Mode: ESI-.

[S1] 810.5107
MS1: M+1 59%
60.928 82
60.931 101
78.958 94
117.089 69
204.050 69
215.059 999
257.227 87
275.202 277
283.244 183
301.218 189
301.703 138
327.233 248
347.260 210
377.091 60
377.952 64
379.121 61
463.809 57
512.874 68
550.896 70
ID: Ion formula probably C47H73NO8P-. This ion alone may not settle the call. Elutes at 7.7 min.
Peak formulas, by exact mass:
- 347.260 C22H35O3-
- 327.233 C22H31O2-
- 301.218 C20H29O2-
- 283.244 C21H31-
- 275.202 C18H27O2-
- 215.059 C12H9NO3-•

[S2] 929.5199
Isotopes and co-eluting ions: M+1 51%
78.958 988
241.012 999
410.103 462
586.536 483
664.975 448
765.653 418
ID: A weak lead: PI 42:10, C51H79O13P, [M-H]-. Elutes at 7.8 min.
Peak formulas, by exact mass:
- 586.536 C39H70O3-•
- 410.103 C22H18O8-•
- 241.012 C6H10O8P-

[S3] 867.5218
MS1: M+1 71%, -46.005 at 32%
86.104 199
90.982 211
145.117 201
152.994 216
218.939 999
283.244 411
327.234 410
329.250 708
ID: Ion formula probably C50H76O10P-. Much of the strong signal is not assigned to this ion. Elutes at 7.9 min.

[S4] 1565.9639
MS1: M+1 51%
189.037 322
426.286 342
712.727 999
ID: Ion formula probably C90H139N2O16P2-. This ion alone may not settle the call. Much of the strong signal is not assigned to this ion. Elutes at 7.8 min.

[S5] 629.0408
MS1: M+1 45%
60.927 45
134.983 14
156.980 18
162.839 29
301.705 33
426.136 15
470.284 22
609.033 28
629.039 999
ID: Likely inorganic or metal-containing ion. Elutes at 7.7 min.

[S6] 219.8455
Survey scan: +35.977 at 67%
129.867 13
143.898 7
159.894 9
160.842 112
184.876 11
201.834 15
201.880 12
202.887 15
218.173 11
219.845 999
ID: Likely inorganic or metal-containing ion. Elutes at 7.7 min.

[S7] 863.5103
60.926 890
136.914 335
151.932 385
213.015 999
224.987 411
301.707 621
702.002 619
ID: Ion formula probably C47H76O12P-. This ion alone may not settle the call. The spectrum may be mixed. Elutes at 7.6 min.

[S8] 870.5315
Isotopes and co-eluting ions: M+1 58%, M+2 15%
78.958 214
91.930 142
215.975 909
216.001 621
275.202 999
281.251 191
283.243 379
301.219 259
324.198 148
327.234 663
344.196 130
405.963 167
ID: Ion formula probably C49H77NO10P-. This scan alone may not settle the call. Elutes at 7.7 min.

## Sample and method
Organism: Danio rerio
Mass spectrometer: Thermo Q Exactive HF-X Orbitrap
Study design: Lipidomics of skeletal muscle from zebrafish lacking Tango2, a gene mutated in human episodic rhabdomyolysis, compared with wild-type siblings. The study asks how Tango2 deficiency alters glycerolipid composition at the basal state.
Time: 4 weeks
Method: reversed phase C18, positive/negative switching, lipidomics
Material: muscle
Genotype: tango2 mutant
Run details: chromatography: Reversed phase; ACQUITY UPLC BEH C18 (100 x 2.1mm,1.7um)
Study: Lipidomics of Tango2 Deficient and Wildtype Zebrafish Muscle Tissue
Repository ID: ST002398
